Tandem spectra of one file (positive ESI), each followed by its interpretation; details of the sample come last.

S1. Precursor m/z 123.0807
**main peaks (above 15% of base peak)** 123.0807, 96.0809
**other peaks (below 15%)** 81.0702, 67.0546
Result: The ion is C8H11O+. Retention time: 154 s.

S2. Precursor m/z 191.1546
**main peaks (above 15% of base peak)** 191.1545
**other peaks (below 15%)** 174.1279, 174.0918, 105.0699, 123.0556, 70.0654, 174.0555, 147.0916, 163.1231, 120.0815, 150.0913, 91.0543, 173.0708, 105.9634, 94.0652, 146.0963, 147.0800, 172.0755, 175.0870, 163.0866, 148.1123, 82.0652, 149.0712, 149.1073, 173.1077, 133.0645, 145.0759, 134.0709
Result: Best ion formula, uncertain: C12H19N2+. Retention time: 155 s.

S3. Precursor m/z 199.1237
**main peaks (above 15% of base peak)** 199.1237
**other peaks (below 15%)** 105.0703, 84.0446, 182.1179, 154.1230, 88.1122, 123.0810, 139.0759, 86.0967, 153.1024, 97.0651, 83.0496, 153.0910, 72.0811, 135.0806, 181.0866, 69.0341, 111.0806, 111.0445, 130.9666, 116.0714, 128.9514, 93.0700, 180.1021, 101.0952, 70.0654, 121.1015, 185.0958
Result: Small ions: 121.1015 C9H13+, 105.0703 C8H9+, 93.0700 C7H9+. Retention time: 156 s.

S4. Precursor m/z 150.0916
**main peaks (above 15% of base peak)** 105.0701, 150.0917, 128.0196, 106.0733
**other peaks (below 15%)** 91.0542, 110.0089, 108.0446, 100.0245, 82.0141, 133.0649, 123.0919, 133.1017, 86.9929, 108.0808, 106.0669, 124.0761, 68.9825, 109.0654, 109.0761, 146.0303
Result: [M+H]+ of C9H11NO, probably 3-Phenylpropanamide, NC(=O)CCc1ccccc1. Likely class: Benzene and substituted derivatives. Retention time: 157 s.
Annotated peaks: m/z 91.0542 C7H7+ benzyl/tropylium; m/z 105.0701 C8H9+ (loss of CH3NO); m/z 108.0446 C6H6NO+ (loss of C3H6); m/z 108.0808 C7H10N+ (loss of C2H2O); m/z 133.0649 C9H9O+ (loss of NH3); m/z 150.0917 C9H12NO+ (precursor)
Chance of each structure for C9H11NO [M+H]+: 0.76 3-Phenylpropanamide, NC(=O)CCc1ccccc1; 0.24 other

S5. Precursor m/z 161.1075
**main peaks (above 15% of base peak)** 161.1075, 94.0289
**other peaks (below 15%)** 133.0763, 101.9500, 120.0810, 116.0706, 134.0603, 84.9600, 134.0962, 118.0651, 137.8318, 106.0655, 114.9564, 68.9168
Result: The ion is C10H13N2+. Retention time: 157 s.

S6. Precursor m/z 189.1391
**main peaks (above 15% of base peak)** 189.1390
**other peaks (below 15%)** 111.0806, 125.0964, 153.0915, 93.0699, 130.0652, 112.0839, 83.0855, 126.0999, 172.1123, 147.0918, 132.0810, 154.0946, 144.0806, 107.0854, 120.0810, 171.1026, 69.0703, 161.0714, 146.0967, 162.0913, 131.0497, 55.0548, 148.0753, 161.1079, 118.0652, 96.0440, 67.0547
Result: Best ion formula, uncertain: C12H17N2+. This scan alone may not settle the call. Retention time: 158 s.

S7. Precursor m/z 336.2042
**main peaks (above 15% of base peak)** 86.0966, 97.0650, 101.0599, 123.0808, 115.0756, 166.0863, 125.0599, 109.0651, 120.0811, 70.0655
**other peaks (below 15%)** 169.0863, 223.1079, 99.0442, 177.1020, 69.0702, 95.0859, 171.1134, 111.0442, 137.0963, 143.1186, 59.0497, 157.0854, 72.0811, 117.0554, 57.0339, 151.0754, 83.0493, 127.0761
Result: Small ions: 171.1134 C8H15N2O2+, 143.1186 C7H15N2O+, 137.0963 C9H13O+, 125.0599 C7H9O2+, 123.0808 C8H11O+, 120.0811 C8H10N+, 115.0756 C6H11O2+, 111.0442 C6H7O2+, 109.0651 C7H9O+, 101.0599 C5H9O2+, 99.0442 C5H7O2+, 97.0650 C6H9O+, 95.0859 C7H11+, 86.0966 C5H12N+, 70.0655 C4H8N+, 69.0702 C5H9+. Retention time: 158 s.

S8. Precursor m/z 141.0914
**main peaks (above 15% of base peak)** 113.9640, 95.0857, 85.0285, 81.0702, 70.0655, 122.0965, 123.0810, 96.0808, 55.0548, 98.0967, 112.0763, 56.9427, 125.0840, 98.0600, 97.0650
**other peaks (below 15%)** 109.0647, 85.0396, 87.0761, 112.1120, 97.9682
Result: Losses from the precursor: H2O to 123.0810, CH2O2 to 95.0857, C4H8 to 85.0285, C2H4O2 to 81.0702. Small ions: 123.0810 C8H11O+, 112.0763 C6H10NO+, 109.0647 C7H9O+, 98.0600 C5H8NO+, 97.0650 C6H9O+, 96.0808 C6H10N+, 95.0857 C7H11+, 85.0396 C3H5N2O+, 85.0285 C4H5O2+, 81.0702 C6H9+, 70.0655 C4H8N+, 55.0548 C4H7+. Retention time: 158 s.

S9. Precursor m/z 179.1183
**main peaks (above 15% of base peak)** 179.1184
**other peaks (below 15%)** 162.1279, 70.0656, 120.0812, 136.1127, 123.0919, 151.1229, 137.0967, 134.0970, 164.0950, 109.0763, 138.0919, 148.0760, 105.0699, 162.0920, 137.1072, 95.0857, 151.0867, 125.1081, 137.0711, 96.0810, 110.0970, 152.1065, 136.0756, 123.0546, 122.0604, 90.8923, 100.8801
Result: The ion is C10H15N2O+. Retention time: 159 s.
Annotated peaks: m/z 70.0656 C4H8N+; m/z 95.0857 C7H11+ (loss of C3H4N2O); m/z 96.0810 C6H10N+ (loss of C4H5NO); m/z 105.0699 C8H9+ (loss of C2H6N2O); m/z 109.0763 C6H9N2+ (loss of C4H6O); m/z 110.0970 C7H12N+ (loss of C3H3NO); m/z 120.0812 C8H10N+ (loss of C2H5NO); m/z 122.0604 C7H8NO+ (loss of C3H7N); m/z 123.0546 C6H7N2O+ (loss of C4H8); m/z 123.0919 C7H11N2+ (loss of C3H4O); m/z 125.1081 C7H13N2+ (loss of C3H2O); m/z 134.0970 C9H12N+ (loss of CH3NO); m/z 136.0756 C8H10NO+ (loss of C2H5N); m/z 136.1127 C9H14N+ (loss of HNCO); m/z 137.0711 C7H9N2O+ (loss of C3H6); m/z 137.0967 C9H13O+ (loss of CH2N2); m/z 137.1072 C8H13N2+ (loss of C2H2O); m/z 138.0919 C8H12NO+ (loss of C2H3N); m/z 148.0760 C9H10NO+ (loss of CH5N); m/z 151.0867 C8H11N2O+ (loss of C2H4); m/z 151.1229 C9H15N2+ (loss of CO); m/z 152.1065 C9H14NO+ (loss of HCN); m/z 162.0920 C10H12NO+ (loss of NH3); m/z 164.0950 C9H12N2O+•; m/z 179.1184 C10H15N2O+ (precursor)

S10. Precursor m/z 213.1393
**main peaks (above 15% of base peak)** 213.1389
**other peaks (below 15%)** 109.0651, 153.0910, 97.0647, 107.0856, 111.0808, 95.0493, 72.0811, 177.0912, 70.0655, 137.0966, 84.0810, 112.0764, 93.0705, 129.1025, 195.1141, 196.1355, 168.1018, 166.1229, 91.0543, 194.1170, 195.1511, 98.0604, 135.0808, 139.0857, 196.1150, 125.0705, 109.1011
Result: Best ion formula, uncertain: C14H17N2+. This scan alone may not settle the call. Retention time: 160 s.

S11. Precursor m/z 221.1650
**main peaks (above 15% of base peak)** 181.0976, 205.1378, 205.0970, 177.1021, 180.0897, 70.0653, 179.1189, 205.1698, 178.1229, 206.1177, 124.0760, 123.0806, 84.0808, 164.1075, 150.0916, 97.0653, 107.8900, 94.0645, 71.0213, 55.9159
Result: The ion is C13H21N2O+. This scan alone may not settle the call. Retention time: 161 s.

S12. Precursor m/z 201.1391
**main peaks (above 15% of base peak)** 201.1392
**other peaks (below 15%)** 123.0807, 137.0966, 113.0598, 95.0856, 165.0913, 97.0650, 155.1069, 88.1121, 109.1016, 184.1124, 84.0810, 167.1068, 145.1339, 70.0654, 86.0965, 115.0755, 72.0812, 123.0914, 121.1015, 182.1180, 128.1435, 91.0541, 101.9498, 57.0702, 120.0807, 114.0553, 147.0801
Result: Best ion formula, uncertain: C13H17N2+. This scan alone may not settle the call. Retention time: 162 s.

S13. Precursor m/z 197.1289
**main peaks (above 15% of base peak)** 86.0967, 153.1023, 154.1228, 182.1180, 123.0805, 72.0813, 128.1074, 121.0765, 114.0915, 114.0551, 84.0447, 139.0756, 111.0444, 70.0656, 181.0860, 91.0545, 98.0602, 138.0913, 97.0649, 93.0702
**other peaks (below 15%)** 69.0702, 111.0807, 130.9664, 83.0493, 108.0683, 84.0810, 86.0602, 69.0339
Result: Best ion formula, uncertain: C10H17N2O2+. Retention time: 162 s.
Annotated peaks: m/z 69.0339 C4H5O+; m/z 69.0702 C5H9+; m/z 70.0656 C4H8N+; m/z 72.0813 C4H10N+; m/z 83.0493 C5H7O+; m/z 84.0447 C4H6NO+; m/z 84.0810 C5H10N+; m/z 86.0602 C4H8NO+; m/z 86.0967 C5H12N+; m/z 91.0545 C7H7+; m/z 93.0702 C7H9+; m/z 97.0649 C6H9O+; m/z 98.0602 C5H8NO+ (loss of C5H9NO); m/z 108.0683 C6H8N2+•; m/z 111.0444 C6H7O2+ (loss of C4H10N2); m/z 111.0807 C7H11O+ (loss of C3H6N2O); m/z 114.0551 C5H8NO2+ (loss of C5H9N); m/z 114.0915 C6H12NO+ (loss of C4H5NO); m/z 121.0765 C7H9N2+ (loss of C3H8O2); m/z 123.0805 C8H11O+ (loss of C2H6N2O); m/z 128.1074 C7H14NO+ (loss of C3H3NO); m/z 138.0913 C8H12NO+ (loss of C2H5NO); m/z 139.0756 C8H11O2+ (loss of C2H6N2); m/z 153.1023 C8H13N2O+ (loss of C2H4O); m/z 154.1228 C9H16NO+ (loss of HNCO)

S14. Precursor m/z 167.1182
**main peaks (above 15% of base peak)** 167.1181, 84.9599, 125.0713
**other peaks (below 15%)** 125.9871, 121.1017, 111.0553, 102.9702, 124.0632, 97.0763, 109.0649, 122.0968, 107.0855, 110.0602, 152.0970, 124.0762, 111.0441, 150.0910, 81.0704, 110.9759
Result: The ion is C9H15N2O+. Retention time: 163 s.

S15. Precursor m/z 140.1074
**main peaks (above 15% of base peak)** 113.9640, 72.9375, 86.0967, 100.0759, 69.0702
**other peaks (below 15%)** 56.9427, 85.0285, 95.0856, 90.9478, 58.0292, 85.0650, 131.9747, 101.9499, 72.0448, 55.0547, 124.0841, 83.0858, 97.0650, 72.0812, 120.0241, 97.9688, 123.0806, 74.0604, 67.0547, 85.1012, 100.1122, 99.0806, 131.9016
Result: Best ion formula, uncertain: C8H14NO+. Some main peaks are unassigned, so the spectrum may be mixed. Retention time: 163 s.

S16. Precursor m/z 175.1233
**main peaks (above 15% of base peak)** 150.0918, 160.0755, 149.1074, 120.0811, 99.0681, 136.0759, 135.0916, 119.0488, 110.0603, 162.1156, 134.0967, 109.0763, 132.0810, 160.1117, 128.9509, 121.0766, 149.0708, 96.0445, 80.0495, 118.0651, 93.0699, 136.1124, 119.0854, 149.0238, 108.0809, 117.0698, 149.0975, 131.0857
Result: Best ion formula, uncertain: C11H15N2+. This scan alone may not settle the call. Retention time: 163 s.

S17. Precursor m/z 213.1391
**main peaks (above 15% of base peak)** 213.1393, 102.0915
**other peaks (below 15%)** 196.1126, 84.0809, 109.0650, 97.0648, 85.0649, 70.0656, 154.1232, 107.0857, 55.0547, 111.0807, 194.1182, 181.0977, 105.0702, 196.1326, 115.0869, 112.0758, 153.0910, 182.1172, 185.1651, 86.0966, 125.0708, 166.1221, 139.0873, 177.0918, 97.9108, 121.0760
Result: The ion is C14H17N2+. This scan alone may not settle the call. Retention time: 165 s.

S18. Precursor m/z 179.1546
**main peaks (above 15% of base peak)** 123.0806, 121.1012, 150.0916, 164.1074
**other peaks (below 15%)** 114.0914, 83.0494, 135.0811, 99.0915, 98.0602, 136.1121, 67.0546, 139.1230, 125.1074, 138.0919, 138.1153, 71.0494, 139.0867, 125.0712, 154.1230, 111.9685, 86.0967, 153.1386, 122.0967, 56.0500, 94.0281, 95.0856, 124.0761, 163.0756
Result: The ion is C11H19N2+. This scan alone may not settle the call. Some main peaks are unassigned, so the spectrum may be mixed. Retention time: 166 s.

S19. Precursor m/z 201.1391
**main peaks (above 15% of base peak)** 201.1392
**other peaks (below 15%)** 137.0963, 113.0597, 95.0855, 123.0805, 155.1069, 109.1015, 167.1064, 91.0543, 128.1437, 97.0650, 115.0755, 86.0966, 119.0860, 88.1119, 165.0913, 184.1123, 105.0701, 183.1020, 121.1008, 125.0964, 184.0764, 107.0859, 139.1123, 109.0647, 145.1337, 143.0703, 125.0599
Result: The ion is C13H17N2+. This scan alone may not settle the call. Retention time: 167 s.

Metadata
Sample origin: Homo sapiens
MS platform: Q Exactive
Preparation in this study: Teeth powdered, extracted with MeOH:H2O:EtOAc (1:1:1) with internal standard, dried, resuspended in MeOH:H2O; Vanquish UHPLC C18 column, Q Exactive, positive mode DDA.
Material: tooth crown (enamel and dentin)
Method: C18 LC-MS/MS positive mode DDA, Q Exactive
Treatment: hydrogen peroxide bleaching
Project: phase 3 300 human teeth samples
MassIVE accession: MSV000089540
